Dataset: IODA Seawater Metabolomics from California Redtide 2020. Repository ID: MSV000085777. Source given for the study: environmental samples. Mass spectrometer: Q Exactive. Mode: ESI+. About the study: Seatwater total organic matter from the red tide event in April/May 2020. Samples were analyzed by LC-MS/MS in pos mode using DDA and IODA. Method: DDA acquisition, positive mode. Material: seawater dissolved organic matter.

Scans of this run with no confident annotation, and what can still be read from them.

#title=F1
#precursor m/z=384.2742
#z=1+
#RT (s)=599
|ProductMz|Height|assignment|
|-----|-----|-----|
|75.0447|25|C3H7O2+|
|81.0705|15|C6H9+|
|83.0497|22|C5H7O+|
|93.0704|16|C7H9+|
|95.0860|17|C7H11+|
|101.0602|38|C5H9O2+|
|107.0859|20|C8H11+|
|109.1015|20|C8H13+|
|113.0600|26|C6H9O2+|
|119.0705|100|C5H11O3+|
ID: Ion C21H38NO5+, likely [M+NH4]+ of C21H34O5; structure open.

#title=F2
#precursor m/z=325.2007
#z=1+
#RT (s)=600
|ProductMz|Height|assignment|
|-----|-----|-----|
|111.0443|6|C6H7O2+|
|115.0392|3||
|153.0546|9|C8H9O3+ (loss of C10H20O2)|
|181.0493|5|C9H9O4+ (loss of C9H20O)|
|181.1221|3||
|191.1065|6|C12H15O2+ (loss of C6H14O3)|
|209.1171|100|C12H17O3+ (loss of C6H12O2)|
|237.1119|84|C13H17O4+ (loss of C5H12O)|
|269.1379|16|C14H21O5+ (loss of C4H8)|
|293.1755|7|C17H25O4+ (loss of CH4O)|
ID: Ion C18H29O5+, likely [M+H]+ of C18H28O5; structure open.

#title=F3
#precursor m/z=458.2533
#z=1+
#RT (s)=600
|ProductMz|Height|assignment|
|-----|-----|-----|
|81.0704|27|C6H9+|
|91.0547|45|C7H7+|
|109.0652|100|C7H9O+|
|131.0857|27||
|135.0805|30||
|137.0597|27|C8H9O2+|
|155.0858|35|C12H11+|
|265.1589|44|C19H21O+ (loss of C7H15NO5)|
|382.2013|80|C23H28NO4+ (loss of C3H8O2)|
|400.2118|76|C23H30NO5+ (loss of C3H6O)|
ID: Tentative composition C26H36NO6+.

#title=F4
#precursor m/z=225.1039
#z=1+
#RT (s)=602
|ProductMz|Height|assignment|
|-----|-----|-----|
|109.1015|86|C8H13+ (loss of C5H5ClO)|
|143.0258|100|C7H8ClO+ (loss of C6H10)|
|147.0804|16|C10H11O+ (loss of C3H7Cl)|
|147.1167|23|C11H15+ (loss of C2H3ClO)|
|165.0463|14|C10H10Cl+ (loss of C3H8O)|
|169.0414|38|C9H10ClO+ (loss of C4H8)|
|171.1167|37|C13H15+ (loss of H3ClO)|
|189.1273|39|C13H17O+ (loss of HCl)|
|207.0934|18|C13H16Cl+ (loss of H2O)|
|225.1048|29|precursor|
ID: Ion C13H18ClO+, likely [M+H]+ of C13H17ClO; structure open.

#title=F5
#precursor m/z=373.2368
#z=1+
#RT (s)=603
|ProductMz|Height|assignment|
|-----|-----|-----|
|79.0548|73|C6H7+|
|81.0705|94|C6H9+|
|91.0547|86|C7H7+|
|93.0704|100|C7H9+|
|95.0860|80|C7H11+|
|105.0702|96|C8H9+|
|107.0859|80|C8H11+|
|119.0858|90|C9H11+|
|131.0856|81||
|133.1012|86||
ID: Ion C23H33O4+, likely [M+H]+ of C23H32O4; structure open.
Ranked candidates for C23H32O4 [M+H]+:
- Prorenoate, CC12CCC(=O)C=C1C1CC1C1C2CCC2(C)C1CCC2(O)CCC(=O)O, p=0.30
- CCC=CCC(O)C=CC=CCC=CC=CC(C=O)CC=CCCOC=O, p=0.11
- other, p=0.59

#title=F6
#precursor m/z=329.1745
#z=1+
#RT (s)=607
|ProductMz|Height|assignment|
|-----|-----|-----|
|81.0704|45|C6H9+|
|93.0704|44|C7H9+|
|95.0860|50|C7H11+|
|107.0859|39|C8H11+|
|119.0857|43|C9H11+|
|137.0597|54|C8H9O2+ (loss of C12H16O2)|
|145.1011|41||
|269.1535|77|C18H21O2+ (loss of C2H4O2)|
|311.1640|100|C20H23O3+ (loss of H2O)|
|329.1735|80|precursor|
ID: Tentatively Crocetin, CC(C=CC=C(C)C(=O)O)=CC=CC=C(C)C=CC=C(C)C(=O)O or a related isomer (C20H24O4, [M+H]+).
Ranked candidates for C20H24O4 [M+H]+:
- Crocetin, CC(C=CC=C(C)C(=O)O)=CC=CC=C(C)C=CC=C(C)C(=O)O, p=0.39
- C=C1C2C=CC3(C4CC5C6(C)CCCC5(C(OC6=O)O4)C3C2)C1O, p=0.05
- C=C1CC23CC1CC=C2C12CCCC(C)(C(=O)O1)C2C3C(=O)OC, p=0.03
- other, p=0.53

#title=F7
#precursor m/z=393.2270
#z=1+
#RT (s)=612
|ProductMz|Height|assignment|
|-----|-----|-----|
|109.1014|12|C8H13+|
|149.0596|22|C9H9O2+|
|191.0702|32|C11H11O3+|
|219.0651|22|C12H11O4+ (loss of C10H22O2)|
|231.1013|32|C14H15O3+ (loss of C8H18O3)|
|273.1119|55||
|287.1637|18|C18H23O3+ (loss of C4H10O3)|
|311.1638|13|C20H23O3+ (loss of C2H10O3)|
|329.1745|100|C20H25O4+ (loss of C2H8O2)|
|361.2007|89|C21H29O5+ (loss of CH4O)|
ID: Ion C22H33O6+, likely [M+H]+ of C22H32O6; structure open.

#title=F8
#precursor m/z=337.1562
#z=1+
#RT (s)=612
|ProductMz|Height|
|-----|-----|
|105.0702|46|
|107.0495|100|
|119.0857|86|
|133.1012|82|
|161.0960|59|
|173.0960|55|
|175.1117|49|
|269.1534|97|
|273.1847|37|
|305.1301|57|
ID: Precursor loses CH4O to 305.1301. By mass alone: 161.0960 C11H13O+, 119.0857 C9H11+, 107.0495 C7H7O+, 105.0702 C8H9+. Tentative formulas, best first: C18H26O4P+ (score 0.17, explains 96%).

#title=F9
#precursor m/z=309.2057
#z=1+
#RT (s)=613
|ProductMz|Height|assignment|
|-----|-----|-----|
|85.0290|85|C4H5O2+|
|87.0446|15|C4H7O2+|
|115.0392|96|C5H7O3+ (loss of C13H22O)|
|133.1013|18||
|161.0960|18|C11H13O+ (loss of C7H16O3)|
|175.1117|39|C12H15O+ (loss of C6H14O3)|
|193.1222|31|C12H17O2+ (loss of C6H12O2)|
|221.1170|100|C13H17O3+ (loss of C5H12O)|
|253.1432|21|C14H21O4+ (loss of C4H8)|
|309.2100|16|precursor|
ID: Ion C18H29O4+, likely [M+H]+ of C18H28O4; structure open.

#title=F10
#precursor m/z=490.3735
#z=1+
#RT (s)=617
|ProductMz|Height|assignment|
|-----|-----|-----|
|86.0970|4|C5H12N+|
|104.1073|100|C5H14NO+|
|132.1019|23|C6H14NO2+|
|178.1073|8|C7H16NO4+|
|490.3737|82|precursor|
ID: Likely LDGCC 16:0, CCCCCCCCCCCCCCCC(=O)OCC(O)COC(OCC[N+](C)(C)C)C(=O)[O-] or a close isomer (C26H51NO7, [M+H]+).
Ranked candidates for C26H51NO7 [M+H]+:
- LDGCC 16:0, CCCCCCCCCCCCCCCC(=O)OCC(O)COC(OCC[N+](C)(C)C)C(=O)[O-], p=0.84
- other, p=0.16

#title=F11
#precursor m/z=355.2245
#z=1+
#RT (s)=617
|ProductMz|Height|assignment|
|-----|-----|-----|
|81.0705|22|C6H9+|
|83.0861|26|C6H11+|
|95.0860|25|C7H11+|
|98.9846|31|H4O4P+|
|101.0965|22|C6H13O+|
|109.1015|26|C8H13+|
|199.0730|100|C6H16O5P+ (loss of C10H20O)|
|235.0958|26||
|255.1370|27||
|355.2268|28|precursor|
ID: Ion C16H36O6P+, likely [M+H]+ of C16H35O6P; structure open.
Ranked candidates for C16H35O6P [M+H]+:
- CCCCOCCOP(=O)(OCCCC)OCCOCCCC (in silico), p=0.21
- other, p=0.79

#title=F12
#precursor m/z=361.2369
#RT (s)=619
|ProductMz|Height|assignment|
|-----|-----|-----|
|109.1014|26|C8H13+|
|119.0857|32|C9H11+|
|149.0597|35|C9H9O2+|
|191.0701|41|C11H11O3+ (loss of C11H22O)|
|231.1012|48|C14H15O3+ (loss of C8H18O)|
|273.1118|66||
|287.1638|25|C18H23O3+ (loss of C4H10O)|
|297.1843|24|C20H25O2+ (loss of C2H8O2)|
|325.1776|25||
|329.1748|100||
ID: The ion is C22H33O4+.

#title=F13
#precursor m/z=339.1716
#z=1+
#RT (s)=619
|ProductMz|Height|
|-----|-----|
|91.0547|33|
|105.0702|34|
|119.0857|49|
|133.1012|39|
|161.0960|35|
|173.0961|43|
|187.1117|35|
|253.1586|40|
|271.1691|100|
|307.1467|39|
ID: Precursor loses CH4O to 307.1467. By mass alone: 119.0857 C9H11+, 105.0702 C8H9+, 91.0547 C7H7+. Commonly read as 91.0547 (benzyl or tropylium), though other structures fit. Tentative formulas, best first: C18H28O4P+ (score 0.17, explains 95%).

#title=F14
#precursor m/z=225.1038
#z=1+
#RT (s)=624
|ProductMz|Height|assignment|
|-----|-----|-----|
|109.1014|37|C8H13+ (loss of C5H5ClO)|
|143.0258|81|C7H8ClO+ (loss of C6H10)|
|145.1011|18||
|147.1167|31|C11H15+ (loss of C2H3ClO)|
|157.0414|100|C8H10ClO+ (loss of C5H8)|
|169.0413|19|C9H10ClO+ (loss of C4H8)|
|171.1167|39|C13H15+ (loss of H3ClO)|
|189.1272|62|C13H17O+ (loss of HCl)|
|207.0934|32|C13H16Cl+ (loss of H2O)|
|225.1051|30|precursor|
ID: Ion C13H18ClO+, likely [M+H]+ of C13H17ClO; structure open.

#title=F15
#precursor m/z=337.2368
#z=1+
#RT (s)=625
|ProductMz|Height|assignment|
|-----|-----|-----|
|81.0704|18|C6H9+|
|95.0859|15|C7H11+|
|107.0858|11|C8H11+|
|109.1014|11|C8H13+|
|111.0443|14|C6H7O2+|
|137.0597|100|C8H9O2+|
|259.2054|14|C18H27O+ (loss of C2H6O3)|
|277.2160|12|C18H29O2+ (loss of C2H4O2)|
|305.2106|60|C19H29O3+ (loss of CH4O)|
|323.2214|24|C19H31O4+ (loss of CH2)|
ID: Ion C20H33O4+, likely [M+H]+ of C20H32O4; structure open.
